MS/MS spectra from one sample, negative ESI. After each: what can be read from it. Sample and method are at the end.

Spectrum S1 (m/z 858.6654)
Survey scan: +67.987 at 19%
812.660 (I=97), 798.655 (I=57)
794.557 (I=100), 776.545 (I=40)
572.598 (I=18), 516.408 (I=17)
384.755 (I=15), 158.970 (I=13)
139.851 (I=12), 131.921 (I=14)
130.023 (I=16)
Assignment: Best ion formula, uncertain: C48H92NO11-. This scan alone may not settle the call. Some main peaks are unassigned, so the spectrum may be mixed. Eluted at 565 s. Energy setting: 35.

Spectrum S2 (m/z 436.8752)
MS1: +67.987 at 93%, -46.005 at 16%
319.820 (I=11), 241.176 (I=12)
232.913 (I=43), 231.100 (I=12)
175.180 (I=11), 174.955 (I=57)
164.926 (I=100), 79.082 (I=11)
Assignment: Likely inorganic or metal-containing ion. Eluted at 568 s. Energy setting: 35.

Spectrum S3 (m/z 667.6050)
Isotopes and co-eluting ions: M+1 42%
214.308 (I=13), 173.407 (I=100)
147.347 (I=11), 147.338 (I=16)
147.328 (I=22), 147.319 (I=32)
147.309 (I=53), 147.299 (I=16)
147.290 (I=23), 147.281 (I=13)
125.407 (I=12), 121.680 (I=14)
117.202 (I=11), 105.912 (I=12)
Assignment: The ion is C41H80NO5-. The selected precursor is its M+1 isotope peak. Eluted at 572 s. Energy setting: 35.

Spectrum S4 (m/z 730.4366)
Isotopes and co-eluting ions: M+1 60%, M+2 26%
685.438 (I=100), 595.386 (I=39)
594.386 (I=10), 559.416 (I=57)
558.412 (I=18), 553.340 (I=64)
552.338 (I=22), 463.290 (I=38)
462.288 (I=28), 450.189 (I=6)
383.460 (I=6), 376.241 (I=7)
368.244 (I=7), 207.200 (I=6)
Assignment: Formula candidates: C37H64NO13-, score 0.33. Eluted at 579 s. Energy setting: 35.

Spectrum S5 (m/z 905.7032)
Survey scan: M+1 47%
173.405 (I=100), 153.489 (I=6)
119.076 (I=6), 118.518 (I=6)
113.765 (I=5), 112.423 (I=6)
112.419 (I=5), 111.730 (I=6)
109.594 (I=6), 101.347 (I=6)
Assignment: Best ion formula, uncertain: C49H98N2O10P-. This ion alone may not settle the call. Some main peaks are unassigned, so the spectrum may be mixed. Eluted at 591 s. Energy setting: 35.

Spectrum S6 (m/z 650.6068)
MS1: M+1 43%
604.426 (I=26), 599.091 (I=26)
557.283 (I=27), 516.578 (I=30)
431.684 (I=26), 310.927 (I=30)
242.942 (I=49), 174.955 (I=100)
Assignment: Likely inorganic or metal-containing ion. Eluted at 600 s. Energy setting: 35.

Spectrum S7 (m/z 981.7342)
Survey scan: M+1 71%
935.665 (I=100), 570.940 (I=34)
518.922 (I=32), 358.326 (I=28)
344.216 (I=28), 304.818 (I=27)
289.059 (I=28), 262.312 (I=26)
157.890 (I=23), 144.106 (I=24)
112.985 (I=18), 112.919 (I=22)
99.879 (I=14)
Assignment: Best ion formula, uncertain: C60H101O10-. This ion alone may not settle the call. Some main peaks are unassigned, so the spectrum may be mixed. Eluted at 612 s. Energy setting: 35.

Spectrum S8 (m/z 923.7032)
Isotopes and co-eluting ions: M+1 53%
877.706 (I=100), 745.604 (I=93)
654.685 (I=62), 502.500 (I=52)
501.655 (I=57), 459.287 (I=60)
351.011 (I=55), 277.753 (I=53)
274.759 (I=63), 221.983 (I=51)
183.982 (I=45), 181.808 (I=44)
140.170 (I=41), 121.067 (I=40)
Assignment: Best ion formula, uncertain: C50H101ClN2O8P-. This ion alone may not settle the call. Eluted at 614 s. Energy setting: 35.

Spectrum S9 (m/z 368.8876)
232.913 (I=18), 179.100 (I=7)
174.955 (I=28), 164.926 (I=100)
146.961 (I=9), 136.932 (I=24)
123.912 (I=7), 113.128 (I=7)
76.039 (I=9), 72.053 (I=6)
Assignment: Likely inorganic or metal-containing ion. The spectrum may be mixed. Eluted at 614 s. Energy setting: 35.

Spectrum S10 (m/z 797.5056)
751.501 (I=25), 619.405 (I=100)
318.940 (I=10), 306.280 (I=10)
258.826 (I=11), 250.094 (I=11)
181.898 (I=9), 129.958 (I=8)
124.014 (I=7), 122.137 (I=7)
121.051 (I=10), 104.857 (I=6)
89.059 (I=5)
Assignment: No annotation. The spectrum may be mixed. Eluted at 615 s. Energy setting: 35.

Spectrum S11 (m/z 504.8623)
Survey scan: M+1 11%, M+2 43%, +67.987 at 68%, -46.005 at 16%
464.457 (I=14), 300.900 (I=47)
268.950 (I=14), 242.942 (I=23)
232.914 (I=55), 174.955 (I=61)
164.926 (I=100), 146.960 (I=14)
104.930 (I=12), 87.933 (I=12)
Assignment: Likely inorganic or metal-containing ion. Eluted at 618 s. Energy setting: 35.

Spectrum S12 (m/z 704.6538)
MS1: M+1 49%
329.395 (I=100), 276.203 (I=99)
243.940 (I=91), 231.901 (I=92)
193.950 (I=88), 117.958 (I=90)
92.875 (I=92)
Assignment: Best ion formula, uncertain: C45H86NO4-. This ion alone may not settle the call. Some main peaks are unassigned, so the spectrum may be mixed. Eluted at 624 s. Energy setting: 35.

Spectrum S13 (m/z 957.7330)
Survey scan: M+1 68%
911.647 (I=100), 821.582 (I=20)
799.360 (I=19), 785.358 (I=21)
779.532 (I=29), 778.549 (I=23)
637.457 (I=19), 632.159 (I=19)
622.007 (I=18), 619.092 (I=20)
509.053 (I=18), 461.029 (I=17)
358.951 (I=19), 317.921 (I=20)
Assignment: Best ion formula, uncertain: C56H100F3O8-. This ion alone may not settle the call. Some main peaks are unassigned, so the spectrum may be mixed. Eluted at 631 s. Energy setting: 35.

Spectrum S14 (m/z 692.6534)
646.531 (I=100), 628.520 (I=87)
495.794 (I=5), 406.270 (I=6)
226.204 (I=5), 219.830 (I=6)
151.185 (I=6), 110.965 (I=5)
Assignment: Likely inorganic or metal-containing ion. The spectrum may be mixed. Eluted at 633 s. Energy setting: 35.

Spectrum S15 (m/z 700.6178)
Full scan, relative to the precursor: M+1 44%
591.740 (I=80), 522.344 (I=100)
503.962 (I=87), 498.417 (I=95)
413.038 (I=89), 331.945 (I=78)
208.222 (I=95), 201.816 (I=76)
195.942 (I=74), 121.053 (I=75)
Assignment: Best ion formula, uncertain: C43H83NNaO4-. This ion alone may not settle the call. Some main peaks are unassigned, so the spectrum may be mixed. Eluted at 636 s. Energy setting: 35.

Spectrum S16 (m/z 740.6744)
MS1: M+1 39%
719.106 (I=6), 695.260 (I=5)
694.669 (I=100) (C44H88NO4- loss of CH2O2), 681.776 (I=5)
658.649 (I=6) (C44H84NO2- loss of CH6O4), 610.734 (I=6)
538.107 (I=6), 524.481 (I=6)
438.427 (I=7) (C28H56NO2-), 400.957 (I=6)
295.262 (I=7) (C19H35O2-), 278.332 (I=5)
235.065 (I=5), 104.881 (I=5)
Assignment: Best ion formula, uncertain: C45H90NO6-. Likely class: Sphingolipids. Eluted at 641 s. Energy setting: 35.

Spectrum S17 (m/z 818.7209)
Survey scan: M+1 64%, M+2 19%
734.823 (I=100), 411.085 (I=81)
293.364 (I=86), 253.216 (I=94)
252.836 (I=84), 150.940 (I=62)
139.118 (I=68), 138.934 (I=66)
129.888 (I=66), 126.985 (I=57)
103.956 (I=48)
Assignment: Best ion formula, uncertain: C51H96NO6-. This ion alone may not settle the call. Some main peaks are unassigned, so the spectrum may be mixed. Eluted at 652 s. Energy setting: 35.

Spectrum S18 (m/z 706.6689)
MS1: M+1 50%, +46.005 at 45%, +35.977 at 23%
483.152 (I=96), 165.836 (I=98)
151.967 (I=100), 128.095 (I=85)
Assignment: Best ion formula, uncertain: C45H88NO4-. This ion alone may not settle the call. Some main peaks are unassigned, so the spectrum may be mixed. Eluted at 657 s. Energy setting: 35.

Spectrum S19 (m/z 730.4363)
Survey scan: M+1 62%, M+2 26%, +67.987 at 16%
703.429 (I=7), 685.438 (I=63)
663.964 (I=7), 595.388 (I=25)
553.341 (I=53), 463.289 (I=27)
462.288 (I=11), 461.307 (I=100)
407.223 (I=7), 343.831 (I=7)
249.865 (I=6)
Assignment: Formula candidates: C37H64NO13-, score 0.25. Eluted at 659 s. Energy setting: 35.

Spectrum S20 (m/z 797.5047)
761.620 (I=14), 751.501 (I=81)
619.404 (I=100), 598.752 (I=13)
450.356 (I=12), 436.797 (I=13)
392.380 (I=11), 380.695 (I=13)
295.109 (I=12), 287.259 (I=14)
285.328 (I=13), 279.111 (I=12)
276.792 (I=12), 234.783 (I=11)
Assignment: Losses from the precursor: CH2O2 to 751.501. The spectrum may be mixed. Eluted at 662 s. Energy setting: 35.

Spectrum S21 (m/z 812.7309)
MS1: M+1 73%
766.726 (I=100) (C48H96NO5- loss of CH2O2), 582.282 (I=13)
466.423 (I=12) (C29H56NO3-), 411.380 (I=13) (C26H51O3-)
365.376 (I=17) (C25H49O-), 334.878 (I=11)
300.077 (I=10), 295.940 (I=11)
295.331 (I=12), 263.815 (I=12)
197.223 (I=9), 140.009 (I=8)
115.994 (I=9)
Assignment: Best ion formula, uncertain: C49H98NO7-. Eluted at 684 s. Energy setting: 35.

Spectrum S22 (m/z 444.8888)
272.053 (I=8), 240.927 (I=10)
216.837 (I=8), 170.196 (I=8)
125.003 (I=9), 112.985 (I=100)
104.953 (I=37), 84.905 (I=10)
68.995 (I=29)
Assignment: Likely inorganic or metal-containing ion. The spectrum may be mixed. Eluted at 688 s. Energy setting: 35.

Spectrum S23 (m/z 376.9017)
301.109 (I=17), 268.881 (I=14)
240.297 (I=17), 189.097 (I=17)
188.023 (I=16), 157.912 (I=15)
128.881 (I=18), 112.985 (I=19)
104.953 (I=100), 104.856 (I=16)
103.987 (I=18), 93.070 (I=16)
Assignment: Likely inorganic or metal-containing ion. The spectrum may be mixed. Eluted at 695 s. Energy setting: 35.

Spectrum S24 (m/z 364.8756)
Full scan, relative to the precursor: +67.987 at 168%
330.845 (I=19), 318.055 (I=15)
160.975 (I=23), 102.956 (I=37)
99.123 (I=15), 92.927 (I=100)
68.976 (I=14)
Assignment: Likely salt cluster ion: C4O4Cl2F6Na3-. Eluted at 701 s. Energy setting: 35.

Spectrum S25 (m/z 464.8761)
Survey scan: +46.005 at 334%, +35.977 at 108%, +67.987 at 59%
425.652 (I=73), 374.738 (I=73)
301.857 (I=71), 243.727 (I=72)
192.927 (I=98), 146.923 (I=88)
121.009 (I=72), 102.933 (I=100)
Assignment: Likely inorganic or metal-containing ion. Eluted at 712 s. Energy setting: 35.

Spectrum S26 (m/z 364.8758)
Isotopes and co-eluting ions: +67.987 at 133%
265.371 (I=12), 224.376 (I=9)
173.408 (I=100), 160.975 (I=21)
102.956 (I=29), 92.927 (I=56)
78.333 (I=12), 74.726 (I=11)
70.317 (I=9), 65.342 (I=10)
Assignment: Likely salt cluster ion: C4O4Cl2F6Na3-. Eluted at 723 s. Energy setting: 35.

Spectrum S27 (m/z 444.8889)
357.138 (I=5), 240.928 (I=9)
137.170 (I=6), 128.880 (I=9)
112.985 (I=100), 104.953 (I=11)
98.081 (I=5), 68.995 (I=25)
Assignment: Likely inorganic or metal-containing ion. The spectrum may be mixed. Eluted at 724 s. Energy setting: 35.

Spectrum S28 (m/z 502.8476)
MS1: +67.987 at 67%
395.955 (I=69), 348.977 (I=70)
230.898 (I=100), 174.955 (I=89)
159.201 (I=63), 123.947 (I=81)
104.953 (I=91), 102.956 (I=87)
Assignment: Likely inorganic or metal-containing ion. Eluted at 728 s. Energy setting: 35.

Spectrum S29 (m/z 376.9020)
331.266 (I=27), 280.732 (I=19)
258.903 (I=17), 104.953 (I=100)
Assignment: Likely inorganic or metal-containing ion. The spectrum may be mixed. Eluted at 730 s. Energy setting: 35.

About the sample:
Source: Homo sapiens
Acquired on: Obitrap ID-X Tribrid
Sample: time: 2-10 days (fresh, pre-placement); method: HILIC, negative ESI, metabolomics; clinical group: deceased body donor; material: tibial bone; decomposition stage: Fresh
Data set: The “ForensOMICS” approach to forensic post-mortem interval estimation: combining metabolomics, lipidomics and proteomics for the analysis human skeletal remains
